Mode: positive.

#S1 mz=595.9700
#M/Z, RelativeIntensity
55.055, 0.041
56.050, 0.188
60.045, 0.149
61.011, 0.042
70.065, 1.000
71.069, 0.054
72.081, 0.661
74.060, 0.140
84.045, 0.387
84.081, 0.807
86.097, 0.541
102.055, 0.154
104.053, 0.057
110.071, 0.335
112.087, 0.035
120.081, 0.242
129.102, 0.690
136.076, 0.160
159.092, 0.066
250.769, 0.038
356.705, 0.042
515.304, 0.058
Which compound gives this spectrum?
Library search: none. No confident formula. Fragments with one fitting formula: 159.092 C10H11N2+, 136.076 C8H10NO+, 129.102 C6H13N2O+, 120.081 C8H10N+, 110.071 C5H8N3+, 102.055 C4H8NO2+, 86.097 C5H12N+, 84.081 C5H10N+, 84.045 C4H6NO+, 74.060 C3H8NO+, 72.081 C4H10N+, 70.065 C4H8N+, 60.045 C2H6NO+, 56.050 C3H6N+. RT = 3.5 min

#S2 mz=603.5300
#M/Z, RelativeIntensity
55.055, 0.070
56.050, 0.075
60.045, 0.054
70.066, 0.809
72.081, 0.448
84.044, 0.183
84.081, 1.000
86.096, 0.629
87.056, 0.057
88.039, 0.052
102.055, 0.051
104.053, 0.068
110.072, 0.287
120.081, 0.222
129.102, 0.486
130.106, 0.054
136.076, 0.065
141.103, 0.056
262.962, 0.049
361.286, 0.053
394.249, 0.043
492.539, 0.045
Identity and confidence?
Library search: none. Ranked ion formulas (unconfirmed): C34H71N2O6+ 0.38. Fragments with one fitting formula: 141.103 C7H13N2O+, 136.076 C8H10NO+, 129.102 C6H13N2O+, 120.081 C8H10N+, 102.055 C4H8NO2+, 88.039 C3H6NO2+, 87.056 C3H7N2O+, 86.096 C5H12N+, 84.081 C5H10N+, 84.044 C4H6NO+, 72.081 C4H10N+, 70.066 C4H8N+, 60.045 C2H6NO+, 56.050 C3H6N+, 55.055 C4H7+. RT = 3.5 min

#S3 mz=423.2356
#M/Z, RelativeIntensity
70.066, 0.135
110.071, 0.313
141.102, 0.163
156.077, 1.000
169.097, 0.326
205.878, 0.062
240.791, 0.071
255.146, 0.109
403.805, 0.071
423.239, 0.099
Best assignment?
Ion C19H31N6O5+, likely [M+H]+ of C19H30N6O5; structure open. Likely class: Polypeptides. Estimated probability 0.87. RT = 1.5 min.
Ranked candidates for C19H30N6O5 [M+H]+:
  CC(NC(=O)C1CCCN1)C(=O)NC(C(=O)NC(Cc1cnc[nH]1)C(=O)O)C(C)C (in silico) (0.13)
  CC(N)C(=O)N1CCCC1C(=O)NC(C(=O)NC(Cc1cnc[nH]1)C(=O)O)C(C)C (in silico) (0.08)
  none of these (0.79)
Annotated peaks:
  70.066 = C4H8N+
  110.071 = C5H8N3+
  141.102 = C7H13N2O+
  156.077 = C6H10N3O2+
  169.097 = C8H13N2O2+
  255.146 = C11H19N4O3+
  423.239 = precursor

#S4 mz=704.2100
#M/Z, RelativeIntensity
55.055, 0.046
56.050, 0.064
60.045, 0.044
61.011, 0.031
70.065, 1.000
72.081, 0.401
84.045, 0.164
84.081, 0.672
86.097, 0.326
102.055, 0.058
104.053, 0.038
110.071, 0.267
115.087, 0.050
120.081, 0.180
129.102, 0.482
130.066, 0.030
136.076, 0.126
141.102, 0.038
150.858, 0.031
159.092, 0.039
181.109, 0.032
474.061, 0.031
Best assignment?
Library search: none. No confident formula. Fragments with one fitting formula: 136.076 C8H10NO+, 129.102 C6H13N2O+, 120.081 C8H10N+, 115.087 C5H11N2O+, 110.071 C5H8N3+, 102.055 C4H8NO2+, 86.097 C5H12N+, 84.081 C5H10N+, 84.045 C4H6NO+, 72.081 C4H10N+, 70.065 C4H8N+, 56.050 C3H6N+. RT = 3.5 min

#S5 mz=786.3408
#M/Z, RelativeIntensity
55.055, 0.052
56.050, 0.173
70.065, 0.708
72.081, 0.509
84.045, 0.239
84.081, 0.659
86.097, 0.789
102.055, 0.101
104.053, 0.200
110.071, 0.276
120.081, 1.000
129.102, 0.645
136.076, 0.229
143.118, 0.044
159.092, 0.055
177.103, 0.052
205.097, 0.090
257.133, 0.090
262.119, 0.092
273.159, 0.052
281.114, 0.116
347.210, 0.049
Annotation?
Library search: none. No confident formula. Fragments with one fitting formula: 159.092 C10H11N2+, 136.076 C8H10NO+, 129.102 C6H13N2O+, 120.081 C8H10N+, 110.071 C5H8N3+, 102.055 C4H8NO2+, 86.097 C5H12N+, 84.081 C5H10N+, 84.045 C4H6NO+, 72.081 C4H10N+, 70.065 C4H8N+, 56.050 C3H6N+, 55.055 C4H7+. RT = 3.8 min

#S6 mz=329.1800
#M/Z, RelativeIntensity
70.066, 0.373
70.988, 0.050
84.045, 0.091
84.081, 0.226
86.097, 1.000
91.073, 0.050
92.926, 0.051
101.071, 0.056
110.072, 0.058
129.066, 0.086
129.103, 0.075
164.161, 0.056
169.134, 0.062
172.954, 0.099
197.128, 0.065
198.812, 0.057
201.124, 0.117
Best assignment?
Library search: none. No confident formula. Fragments with one fitting formula: 169.134 C9H17N2O+, 129.103 C6H13N2O+, 129.066 C5H9N2O2+, 110.072 C5H8N3+, 101.071 C4H9N2O+, 86.097 C5H12N+, 84.081 C5H10N+, 84.045 C4H6NO+, 70.066 C4H8N+. RT = 0.5 min

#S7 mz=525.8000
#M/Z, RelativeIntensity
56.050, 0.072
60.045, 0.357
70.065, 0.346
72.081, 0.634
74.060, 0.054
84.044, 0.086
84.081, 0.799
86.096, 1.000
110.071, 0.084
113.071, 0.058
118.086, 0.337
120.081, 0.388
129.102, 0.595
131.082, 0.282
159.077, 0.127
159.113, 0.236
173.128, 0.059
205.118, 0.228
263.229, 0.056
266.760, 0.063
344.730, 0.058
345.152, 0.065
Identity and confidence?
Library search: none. No confident formula. Fragments with one fitting formula: 159.077 C6H11N2O3+, 131.082 C5H11N2O2+, 129.102 C6H13N2O+, 120.081 C8H10N+, 118.086 C5H12NO2+, 113.071 C5H9N2O+, 110.071 C5H8N3+, 86.096 C5H12N+, 84.081 C5H10N+, 84.044 C4H6NO+, 74.060 C3H8NO+, 72.081 C4H10N+, 70.065 C4H8N+, 60.045 C2H6NO+, 56.050 C3H6N+. RT = 3.5 min

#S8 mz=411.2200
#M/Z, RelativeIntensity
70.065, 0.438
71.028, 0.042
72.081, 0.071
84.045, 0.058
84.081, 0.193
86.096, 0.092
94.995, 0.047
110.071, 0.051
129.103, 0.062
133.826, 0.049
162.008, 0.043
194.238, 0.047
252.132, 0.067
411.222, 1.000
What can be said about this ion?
Ion C17H32N4NaO6+, likely [M+Na]+ of C17H32N4O6; structure open. This ion alone may not settle the call. Estimated probability 0.77. RT = 2.5 min.
Annotated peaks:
  70.065 = C4H8N+
  72.081 = C4H10N+
  84.045 = C4H6NO+
  84.081 = C5H10N+
  86.096 = C5H12N+
  110.071 = C5H8N3+
  129.103 = C6H13N2O+
  252.132 = C10H19N3NaO3+
  411.222 = precursor

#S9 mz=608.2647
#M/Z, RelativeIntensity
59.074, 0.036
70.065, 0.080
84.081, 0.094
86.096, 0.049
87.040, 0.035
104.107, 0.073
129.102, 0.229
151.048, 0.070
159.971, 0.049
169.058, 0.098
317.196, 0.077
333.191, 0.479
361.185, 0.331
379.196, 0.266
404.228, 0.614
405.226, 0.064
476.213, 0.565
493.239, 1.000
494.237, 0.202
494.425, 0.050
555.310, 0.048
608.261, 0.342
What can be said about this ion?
Ion C24H39N7NaO10+, likely [M+Na]+ of C24H39N7O10; structure open. Estimated probability 0.73. RT = 0.3 min.
Annotated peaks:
  70.065 = C4H8N+
  84.081 = C5H10N+
  86.096 = C5H12N+
  104.107 = C5H14NO+
  129.102 = C6H13N2O+
  151.048 = C5H8N2NaO2+
  169.058 = C5H10N2NaO3+
  608.261 = precursor

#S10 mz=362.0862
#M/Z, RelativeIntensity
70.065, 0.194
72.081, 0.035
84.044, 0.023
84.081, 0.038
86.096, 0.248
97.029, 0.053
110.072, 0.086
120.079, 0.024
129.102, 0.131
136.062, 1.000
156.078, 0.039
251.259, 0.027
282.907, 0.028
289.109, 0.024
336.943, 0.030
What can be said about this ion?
Ion C11H17N5O7P+, likely [M+H]+ of C11H16N5O7P; structure open. Estimated probability 0.95. RT = 0.5 min.
Ranked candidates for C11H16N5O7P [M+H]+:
  COP(=O)(O)OCC1OC(n2cnc3c(N)ncnc32)C(O)C1O (0.21)
  2'-O-methyladenosine 5'-monophosphate, COC1C(O)C(COP(=O)(O)O)OC1n1cnc2c(N)ncnc21 (0.04)
  none of these (0.75)
Annotated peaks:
  70.065 = C4H8N+
  86.096 = C5H12N+
  97.029 = C5H5O2+
  110.072 = C5H8N3+
  129.102 = C6H13N2O+
  136.062 = C5H6N5+

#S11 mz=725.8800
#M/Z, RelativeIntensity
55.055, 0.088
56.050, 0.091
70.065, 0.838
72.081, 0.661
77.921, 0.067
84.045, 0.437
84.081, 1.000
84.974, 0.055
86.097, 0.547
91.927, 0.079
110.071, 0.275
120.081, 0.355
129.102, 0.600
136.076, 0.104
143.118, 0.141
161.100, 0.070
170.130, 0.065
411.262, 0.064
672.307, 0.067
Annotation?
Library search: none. No confident formula. Fragments with one fitting formula: 143.118 C7H15N2O+, 136.076 C8H10NO+, 129.102 C6H13N2O+, 120.081 C8H10N+, 110.071 C5H8N3+, 86.097 C5H12N+, 84.081 C5H10N+, 84.045 C4H6NO+, 72.081 C4H10N+, 70.065 C4H8N+, 56.050 C3H6N+, 55.055 C4H7+. RT = 3.1 min

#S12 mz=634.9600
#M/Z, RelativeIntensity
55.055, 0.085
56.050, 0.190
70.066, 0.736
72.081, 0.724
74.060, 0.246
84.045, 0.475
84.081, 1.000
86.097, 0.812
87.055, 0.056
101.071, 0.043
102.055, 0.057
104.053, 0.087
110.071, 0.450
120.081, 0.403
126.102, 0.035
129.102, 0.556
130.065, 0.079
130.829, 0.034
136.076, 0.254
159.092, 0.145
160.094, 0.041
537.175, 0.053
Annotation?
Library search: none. No confident formula. Fragments with one fitting formula: 159.092 C10H11N2+, 136.076 C8H10NO+, 130.065 C9H8N+, 129.102 C6H13N2O+, 120.081 C8H10N+, 110.071 C5H8N3+, 102.055 C4H8NO2+, 87.055 C3H7N2O+, 86.097 C5H12N+, 84.081 C5H10N+, 84.045 C4H6NO+, 74.060 C3H8NO+, 72.081 C4H10N+, 70.066 C4H8N+, 56.050 C3H6N+, 55.055 C4H7+. RT = 3.7 min

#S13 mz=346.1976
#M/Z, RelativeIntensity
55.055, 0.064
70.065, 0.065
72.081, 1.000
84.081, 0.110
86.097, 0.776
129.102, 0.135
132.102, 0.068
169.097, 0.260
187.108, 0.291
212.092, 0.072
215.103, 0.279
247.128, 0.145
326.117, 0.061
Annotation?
Tentatively Val-Asp-Ile, CCC(C)C(NC(=O)C(CC(=O)O)NC(=O)C(N)C(C)C)C(=O)O or a related isomer (C15H27N3O6, [M+H]+). Likely class: Polypeptides. Estimated probability 0.52. RT = 2.1 min.
Ranked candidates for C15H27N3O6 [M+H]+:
  Val-Asp-Ile, CCC(C)C(NC(=O)C(CC(=O)O)NC(=O)C(N)C(C)C)C(=O)O (0.15)
  Val-Asp-Leu, CC(C)CC(NC(=O)C(CC(=O)O)NC(=O)C(N)C(C)C)C(=O)O (0.06)
  none of these (0.79)
Annotated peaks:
  55.055 = C4H7+
  70.065 = C4H8N+
  72.081 = C4H10N+
  84.081 = C5H10N+
  86.097 = C5H12N+
  129.102 = C6H13N2O+
  132.102 = C6H14NO2+
  169.097 = C8H13N2O2+
  187.108 = C8H15N2O3+
  212.092 = C10H14NO4+
  215.103 = C9H15N2O4+
  247.128 = C10H19N2O5+ (loss of C5H9NO)

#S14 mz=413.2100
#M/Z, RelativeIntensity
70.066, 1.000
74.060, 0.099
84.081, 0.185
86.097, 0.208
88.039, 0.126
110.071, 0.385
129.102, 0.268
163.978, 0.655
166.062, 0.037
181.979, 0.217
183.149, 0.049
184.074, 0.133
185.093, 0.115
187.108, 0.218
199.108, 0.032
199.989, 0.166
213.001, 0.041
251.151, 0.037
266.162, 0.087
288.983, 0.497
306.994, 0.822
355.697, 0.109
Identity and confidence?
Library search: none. No confident formula. Fragments with one fitting formula: 129.102 C6H13N2O+, 110.071 C5H8N3+, 88.039 C3H6NO2+, 86.097 C5H12N+, 84.081 C5H10N+, 74.060 C3H8NO+, 70.066 C4H8N+. RT = 0.3 min

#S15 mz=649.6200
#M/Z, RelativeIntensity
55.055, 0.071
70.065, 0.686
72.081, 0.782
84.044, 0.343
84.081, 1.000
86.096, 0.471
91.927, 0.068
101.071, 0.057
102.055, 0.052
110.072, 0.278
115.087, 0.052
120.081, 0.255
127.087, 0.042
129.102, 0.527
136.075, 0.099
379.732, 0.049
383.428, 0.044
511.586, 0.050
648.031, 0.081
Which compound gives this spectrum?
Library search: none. No confident formula. Fragments with one fitting formula: 129.102 C6H13N2O+, 120.081 C8H10N+, 115.087 C5H11N2O+, 110.072 C5H8N3+, 102.055 C4H8NO2+, 101.071 C4H9N2O+, 86.096 C5H12N+, 84.081 C5H10N+, 84.044 C4H6NO+, 72.081 C4H10N+, 70.065 C4H8N+, 55.055 C4H7+. RT = 3.2 min

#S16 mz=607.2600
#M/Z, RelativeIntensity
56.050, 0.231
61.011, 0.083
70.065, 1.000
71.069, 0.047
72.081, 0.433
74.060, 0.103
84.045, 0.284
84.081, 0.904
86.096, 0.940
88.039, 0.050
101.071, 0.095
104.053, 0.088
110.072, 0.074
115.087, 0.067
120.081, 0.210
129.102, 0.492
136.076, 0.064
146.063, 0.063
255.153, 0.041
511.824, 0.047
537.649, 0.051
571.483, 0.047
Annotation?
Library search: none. No confident formula. Fragments with one fitting formula: 136.076 C8H10NO+, 129.102 C6H13N2O+, 120.081 C8H10N+, 115.087 C5H11N2O+, 101.071 C4H9N2O+, 86.096 C5H12N+, 84.081 C5H10N+, 84.045 C4H6NO+, 74.060 C3H8NO+, 72.081 C4H10N+, 70.065 C4H8N+, 56.050 C3H6N+. RT = 3.8 min

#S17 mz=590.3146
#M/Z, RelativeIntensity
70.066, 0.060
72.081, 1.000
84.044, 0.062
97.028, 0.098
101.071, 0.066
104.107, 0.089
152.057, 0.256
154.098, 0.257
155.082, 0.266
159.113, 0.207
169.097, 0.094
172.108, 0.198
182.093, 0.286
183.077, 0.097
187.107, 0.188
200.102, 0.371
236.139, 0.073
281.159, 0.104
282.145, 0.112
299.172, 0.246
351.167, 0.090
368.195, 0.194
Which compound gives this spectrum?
Ion C24H44N7O10+, likely [M+H]+ of C24H43N7O10; structure open. Estimated probability 0.78. RT = 0.4 min.
Ranked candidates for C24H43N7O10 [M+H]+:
  CC(NC(=O)C(N)CCC(N)=O)C(=O)NC(C(=O)NC(CO)C(=O)NC(C(=O)NC(CO)C(=O)O)C(C)C)C(C)C (in silico) (0.15)
  none of these (0.85)
Annotated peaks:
  70.066 = C4H8N+
  72.081 = C4H10N+
  84.044 = C4H6NO+
  97.028 = C5H5O2+
  101.071 = C4H9N2O+
  104.107 = C5H14NO+
  152.057 = C5H6N5O+
  154.098 = C7H12N3O+
  155.082 = C7H11N2O2+
  159.113 = C7H15N2O2+
  169.097 = C8H13N2O2+
  172.108 = C7H14N3O2+
  182.093 = C8H12N3O2+
  183.077 = C8H11N2O3+
  187.107 = C8H15N2O3+
  200.102 = C8H14N3O3+
  281.159 = C12H25O7+
  282.145 = C13H20N3O4+
  299.172 = C13H23N4O4+
  351.167 = C16H23N4O5+
  368.195 = C18H28N2O6+•

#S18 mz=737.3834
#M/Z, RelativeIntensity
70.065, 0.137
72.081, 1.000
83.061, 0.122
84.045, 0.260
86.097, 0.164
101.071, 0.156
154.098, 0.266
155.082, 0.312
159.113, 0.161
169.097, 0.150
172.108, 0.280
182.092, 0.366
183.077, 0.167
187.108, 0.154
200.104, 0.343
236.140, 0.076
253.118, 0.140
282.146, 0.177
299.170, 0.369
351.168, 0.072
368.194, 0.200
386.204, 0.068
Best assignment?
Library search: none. No confident formula. Fragments with one fitting formula: 172.108 C7H14N3O2+, 159.113 C7H15N2O2+, 155.082 C7H11N2O2+, 154.098 C7H12N3O+, 101.071 C4H9N2O+, 86.097 C5H12N+, 84.045 C4H6NO+, 83.061 C4H7N2+, 72.081 C4H10N+, 70.065 C4H8N+. RT = 3.0 min

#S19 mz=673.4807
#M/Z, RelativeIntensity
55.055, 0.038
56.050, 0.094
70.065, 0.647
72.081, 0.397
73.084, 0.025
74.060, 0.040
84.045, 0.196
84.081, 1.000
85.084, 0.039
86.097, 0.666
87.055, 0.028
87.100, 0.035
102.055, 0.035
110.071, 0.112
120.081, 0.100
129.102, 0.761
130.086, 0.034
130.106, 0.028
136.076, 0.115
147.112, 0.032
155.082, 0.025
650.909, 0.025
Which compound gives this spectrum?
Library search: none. No confident formula. Fragments with one fitting formula: 136.076 C8H10NO+, 129.102 C6H13N2O+, 120.081 C8H10N+, 110.071 C5H8N3+, 86.097 C5H12N+, 84.081 C5H10N+, 84.045 C4H6NO+, 72.081 C4H10N+, 70.065 C4H8N+, 56.050 C3H6N+. RT = 3.7 min

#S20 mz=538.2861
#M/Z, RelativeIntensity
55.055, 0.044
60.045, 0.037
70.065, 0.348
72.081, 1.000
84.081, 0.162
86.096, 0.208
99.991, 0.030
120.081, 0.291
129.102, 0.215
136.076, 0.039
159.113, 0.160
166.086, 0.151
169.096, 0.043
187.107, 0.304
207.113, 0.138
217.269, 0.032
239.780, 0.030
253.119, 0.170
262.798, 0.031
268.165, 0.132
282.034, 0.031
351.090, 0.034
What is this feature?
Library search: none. No confident formula. Fragments with one fitting formula: 159.113 C7H15N2O2+, 129.102 C6H13N2O+, 120.081 C8H10N+, 86.096 C5H12N+, 84.081 C5H10N+, 72.081 C4H10N+, 70.065 C4H8N+. RT = 3.0 min

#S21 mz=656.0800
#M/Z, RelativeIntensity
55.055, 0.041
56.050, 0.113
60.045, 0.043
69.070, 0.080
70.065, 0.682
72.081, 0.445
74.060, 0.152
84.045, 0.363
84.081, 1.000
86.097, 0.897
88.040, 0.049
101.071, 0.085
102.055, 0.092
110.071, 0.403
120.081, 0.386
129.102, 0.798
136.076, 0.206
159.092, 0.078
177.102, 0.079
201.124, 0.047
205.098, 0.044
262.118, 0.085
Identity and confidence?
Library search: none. No confident formula. Fragments with one fitting formula: 159.092 C10H11N2+, 136.076 C8H10NO+, 129.102 C6H13N2O+, 120.081 C8H10N+, 110.071 C5H8N3+, 102.055 C4H8NO2+, 101.071 C4H9N2O+, 86.097 C5H12N+, 84.081 C5H10N+, 84.045 C4H6NO+, 74.060 C3H8NO+, 72.081 C4H10N+, 70.065 C4H8N+, 69.070 C5H9+, 56.050 C3H6N+. RT = 3.6 min

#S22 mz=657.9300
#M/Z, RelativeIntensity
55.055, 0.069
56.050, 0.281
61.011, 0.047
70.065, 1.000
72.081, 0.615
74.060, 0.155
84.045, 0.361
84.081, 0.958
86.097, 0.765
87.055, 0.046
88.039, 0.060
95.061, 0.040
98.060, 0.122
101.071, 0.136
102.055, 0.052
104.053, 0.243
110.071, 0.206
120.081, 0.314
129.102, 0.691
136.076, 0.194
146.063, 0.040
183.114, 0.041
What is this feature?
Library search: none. No confident formula. Fragments with one fitting formula: 136.076 C8H10NO+, 129.102 C6H13N2O+, 120.081 C8H10N+, 110.071 C5H8N3+, 102.055 C4H8NO2+, 101.071 C4H9N2O+, 98.060 C5H8NO+, 88.039 C3H6NO2+, 86.097 C5H12N+, 84.081 C5H10N+, 84.045 C4H6NO+, 74.060 C3H8NO+, 72.081 C4H10N+, 70.065 C4H8N+, 56.050 C3H6N+, 55.055 C4H7+. RT = 3.8 min

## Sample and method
Source: Mus musculus
Mass spectrometer: Q Exactive
Method: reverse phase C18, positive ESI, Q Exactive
Extract: methanol-water (1:1)
Material: ileum
Title: ABX 3D Mouse Plates 1-16
Keywords: 3DMouse
